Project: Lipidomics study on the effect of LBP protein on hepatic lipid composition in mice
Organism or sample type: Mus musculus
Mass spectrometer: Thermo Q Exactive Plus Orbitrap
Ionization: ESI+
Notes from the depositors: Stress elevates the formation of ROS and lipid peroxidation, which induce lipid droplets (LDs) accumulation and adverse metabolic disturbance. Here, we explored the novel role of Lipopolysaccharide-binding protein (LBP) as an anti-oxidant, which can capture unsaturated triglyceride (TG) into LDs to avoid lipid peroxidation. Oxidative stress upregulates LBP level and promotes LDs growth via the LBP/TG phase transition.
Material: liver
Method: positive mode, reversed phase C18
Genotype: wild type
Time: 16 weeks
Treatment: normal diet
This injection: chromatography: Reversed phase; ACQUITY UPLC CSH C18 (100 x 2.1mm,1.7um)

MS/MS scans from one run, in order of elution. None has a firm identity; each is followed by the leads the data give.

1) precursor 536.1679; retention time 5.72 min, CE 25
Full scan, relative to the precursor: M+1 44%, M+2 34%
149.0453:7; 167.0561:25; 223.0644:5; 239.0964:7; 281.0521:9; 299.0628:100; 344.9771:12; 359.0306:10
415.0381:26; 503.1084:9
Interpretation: Likely siloxane background ion. Estimated probability 0.95.

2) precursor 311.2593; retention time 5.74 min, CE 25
81.0708:38 C6H9+; 83.0863:16 C6H11+; 85.0658:18 C5H9O+; 90.9776:13; 91.0545:14 C7H7+; 93.0712:12 C7H9+; 95.0865:34 C7H11+; 107.0860:16 C8H11+
109.1020:29 C8H13+; 110.9287:10; 111.0809:14 C7H11O+; 111.1180:11 C8H15+; 121.1020:26 C9H13+; 122.0672:10; 123.1178:21 C9H15+; 125.0960:12
127.1123:12 C8H15O+; 131.0862:15 C10H11+; 133.1024:13 C10H13+; 135.1174:16 C10H15+; 137.0972:14 C9H13O+; 137.1340:13 C10H17+; 142.9391:20; 149.1339:13 C11H17+
153.0920:16 C9H13O2+; 164.9209:70; 183.1390:13 C11H19O2+; 193.1590:13; 247.2075:14 C17H27O+ loss of C2H8O2; 261.2243:12 C18H29O+ loss of CH6O2; 265.2154:11; 275.2014:100
279.2339:38 C18H31O2+ loss of CH4O; 293.2119:81; 293.2434:15; 311.2597:31 C19H35O3+ (precursor)
Interpretation: Ion formula C19H35O3+; adduct and structure open. This scan alone may not settle the call. Estimated probability 0.96. The spectrum may be mixed.

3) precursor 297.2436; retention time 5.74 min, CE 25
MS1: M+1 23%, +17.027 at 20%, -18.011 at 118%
79.0553:7 C6H7+; 81.0708:31 C6H9+; 83.0866:11 C6H11+; 85.1019:8 C6H13+; 90.9777:9; 93.0708:8 C7H9+; 95.0864:41 C7H11+; 97.0655:7 C6H9O+
97.1021:8 C7H13+; 99.0815:7 C6H11O+; 107.0866:12 C8H11+; 109.1017:23 C8H13+; 121.1021:26 C9H13+; 123.1176:17 C9H15+; 125.0965:8 C8H13O+; 135.0816:8 C9H11O+
135.1177:18 C10H15+; 137.1334:9 C10H17+; 141.1283:8 C9H17O+; 147.1182:11 C11H15+; 149.1332:10 C11H17+; 153.1281:7 C10H17O+; 155.1437:11 C10H19O+; 169.1228:8 C10H17O2+
173.1335:7; 183.1390:18 C11H19O2+; 233.2280:14 C17H29+ loss of CH2O2 + H2O; 243.2114:13; 250.9389:7; 251.2388:11 C17H31O+ loss of CH2O2; 256.2641:10; 261.1891:8
261.2226:34 C18H29O+ loss of 2 H2O; 268.9268:8; 279.2325:100; 297.2414:10 C18H33O3+ (precursor)
Interpretation: Ion formula C18H33O3+; adduct and structure open. Estimated probability 1.00.

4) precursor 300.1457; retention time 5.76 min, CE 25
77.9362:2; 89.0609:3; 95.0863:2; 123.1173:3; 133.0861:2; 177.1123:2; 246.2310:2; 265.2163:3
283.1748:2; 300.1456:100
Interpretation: Tentative composition C14H22NO6+. The call may need more than this one scan. The spectrum may be mixed.

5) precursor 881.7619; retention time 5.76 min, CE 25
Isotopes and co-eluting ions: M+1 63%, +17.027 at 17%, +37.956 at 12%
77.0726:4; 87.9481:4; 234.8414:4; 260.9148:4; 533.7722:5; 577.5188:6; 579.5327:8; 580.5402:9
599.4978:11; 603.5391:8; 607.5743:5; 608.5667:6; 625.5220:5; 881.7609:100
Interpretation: Ion formula C55H102NaO6+; adduct and structure open. This scan alone may not settle the call.

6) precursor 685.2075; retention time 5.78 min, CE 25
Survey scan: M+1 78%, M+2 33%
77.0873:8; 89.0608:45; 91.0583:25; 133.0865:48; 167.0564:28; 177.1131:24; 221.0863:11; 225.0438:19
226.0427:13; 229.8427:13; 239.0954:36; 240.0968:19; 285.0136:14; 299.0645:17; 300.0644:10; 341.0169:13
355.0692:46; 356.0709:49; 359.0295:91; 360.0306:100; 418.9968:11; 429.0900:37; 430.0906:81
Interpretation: Small ions: 89.0608 C4H9O2+. Possible markers: 89.0608 (polyethylene glycol unit).

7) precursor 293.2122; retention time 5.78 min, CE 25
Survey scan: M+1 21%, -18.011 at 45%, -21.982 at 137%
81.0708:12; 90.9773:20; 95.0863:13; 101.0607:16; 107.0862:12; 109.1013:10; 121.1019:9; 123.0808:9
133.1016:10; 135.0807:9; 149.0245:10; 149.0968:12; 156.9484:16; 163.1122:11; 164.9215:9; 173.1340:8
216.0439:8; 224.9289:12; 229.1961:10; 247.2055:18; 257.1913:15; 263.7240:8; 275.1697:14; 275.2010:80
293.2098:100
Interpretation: Mass differences fit 2 H2O to 257.1913, CH2O2 + H2O to 229.1961. Small ions: 173.1340 C13H17+, 121.1019 C9H13+, 107.0862 C8H11+, 101.0607 C5H9O2+, 95.0863 C7H11+, 81.0708 C6H9+.

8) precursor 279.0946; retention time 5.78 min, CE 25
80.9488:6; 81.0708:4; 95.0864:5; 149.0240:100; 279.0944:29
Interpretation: Tentative composition C18H16OP+. The call may need more than this one scan. Some main peaks are unassigned, so the spectrum may be mixed. The spectrum may be mixed.

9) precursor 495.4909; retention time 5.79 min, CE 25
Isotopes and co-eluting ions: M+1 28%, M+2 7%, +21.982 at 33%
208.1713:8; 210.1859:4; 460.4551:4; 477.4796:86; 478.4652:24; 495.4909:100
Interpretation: Ion C31H63N2O2+, likely [M+H]+ of C31H62N2O2; structure open.

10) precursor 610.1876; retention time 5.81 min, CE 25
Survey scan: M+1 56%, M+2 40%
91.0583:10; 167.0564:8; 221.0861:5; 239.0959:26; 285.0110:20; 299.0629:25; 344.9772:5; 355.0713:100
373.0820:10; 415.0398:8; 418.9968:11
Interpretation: Likely siloxane background ion. Estimated probability 0.95.

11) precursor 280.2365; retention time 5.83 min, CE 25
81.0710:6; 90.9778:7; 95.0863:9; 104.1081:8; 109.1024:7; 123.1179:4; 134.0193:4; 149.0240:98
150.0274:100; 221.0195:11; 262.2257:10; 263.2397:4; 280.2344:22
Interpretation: Ion formula C18H31O2+; adduct and structure open. The selected precursor is its M+1 isotope peak. The spectrum may be mixed.

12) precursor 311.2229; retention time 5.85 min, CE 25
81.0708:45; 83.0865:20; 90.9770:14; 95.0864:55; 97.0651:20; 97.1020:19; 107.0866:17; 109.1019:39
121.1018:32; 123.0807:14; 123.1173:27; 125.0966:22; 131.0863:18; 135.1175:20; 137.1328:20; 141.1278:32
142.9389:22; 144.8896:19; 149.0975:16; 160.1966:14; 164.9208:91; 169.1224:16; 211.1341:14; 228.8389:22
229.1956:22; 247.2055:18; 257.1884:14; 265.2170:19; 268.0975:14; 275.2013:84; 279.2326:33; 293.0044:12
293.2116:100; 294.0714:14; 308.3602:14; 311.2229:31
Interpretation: Ion formula C18H31O4+; adduct and structure open. This scan alone may not settle the call. The spectrum may be mixed.

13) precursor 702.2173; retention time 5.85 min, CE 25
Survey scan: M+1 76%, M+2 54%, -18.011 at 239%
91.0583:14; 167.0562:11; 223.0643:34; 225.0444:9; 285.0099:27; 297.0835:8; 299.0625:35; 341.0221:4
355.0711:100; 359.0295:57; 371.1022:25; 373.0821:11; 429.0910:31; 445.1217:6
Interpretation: Likely siloxane background ion. Estimated probability 0.95.

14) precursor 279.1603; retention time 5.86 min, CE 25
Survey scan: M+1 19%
80.9487:5; 81.0709:4 C6H9+; 95.0864:5 C7H11+; 149.0240:100 C8H5O3+
Interpretation: Ion C16H23O4+, likely [M+H]+ of C16H22O4; structure open. Likely class: Benzene and substituted derivatives. Estimated probability 0.97.
Candidates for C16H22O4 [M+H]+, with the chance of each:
  Dibutyl phthalate, CCCCOC(=O)c1ccccc1C(=O)OCCCC (0.30)
  Diisobutyl phthalate, CC(C)COC(=O)c1ccccc1C(=O)OCC(C)C (0.07)
  MEHP, CCCCC(CC)COC(=O)c1ccccc1C(=O)O (0.05)
  none of these (0.58)

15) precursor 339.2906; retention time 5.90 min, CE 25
80.9490:24; 81.0708:36 C6H9+; 121.1019:33 C9H13+; 162.8876:27; 164.9214:32; 279.2342:87 C18H31O2+ loss of C3H8O; 339.2906:100 C21H39O3+ (precursor)
Interpretation: Tentative composition C21H39O3+. Estimated probability 0.81. The spectrum may be mixed.
Candidates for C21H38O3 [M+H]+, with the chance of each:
  CCCCCC1CCC(C(=O)O)(C2CCC(OCCC)CC2)CC1 (0.10)
  CCCCCC1CCC(C2(C(=O)O)CCC(OCCC)CC2)CC1 (0.06)
  COCC(CC(C)(C)OCCC1=CCC2CC1C2(C)C)OC(C)C (0.04)
  none of these (0.80)

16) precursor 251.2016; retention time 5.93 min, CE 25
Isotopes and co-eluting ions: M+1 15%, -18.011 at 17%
79.0550:9 C6H7+; 81.0708:24 C6H9+; 83.0863:8 C6H11+; 85.1028:7 C6H13+; 93.0709:13 C7H9+; 95.0863:25 C7H11+; 97.0655:11 C6H9O+; 98.9851:100
99.0811:10 C6H11O+; 107.0866:13 C8H11+; 109.1018:15 C8H13+; 113.0965:7 C7H13O+; 121.1021:26 C9H13+; 123.0813:7 C8H11O+; 123.1177:10 C9H15+; 127.1125:7 C8H15O+
131.0865:11 C10H11+; 133.1021:14 C10H13+; 135.0815:10 C9H11O+; 135.1176:18 C10H15+; 137.1323:8; 145.1028:8; 147.1171:11 C11H15+; 149.0955:8
149.1335:12 C11H17+; 159.1175:10; 163.1129:13 C11H15O+ loss of C5H12O; 174.9931:10; 191.2451:7; 205.1966:7 C15H25+ loss of CH2O2; 215.1801:25; 233.1562:7
233.1913:31 C16H25O+ loss of H2O; 233.2267:7; 241.9899:10; 251.2015:87 C16H27O2+ (precursor)
Interpretation: Ion formula C16H27O2+; adduct and structure open. Estimated probability 1.00.
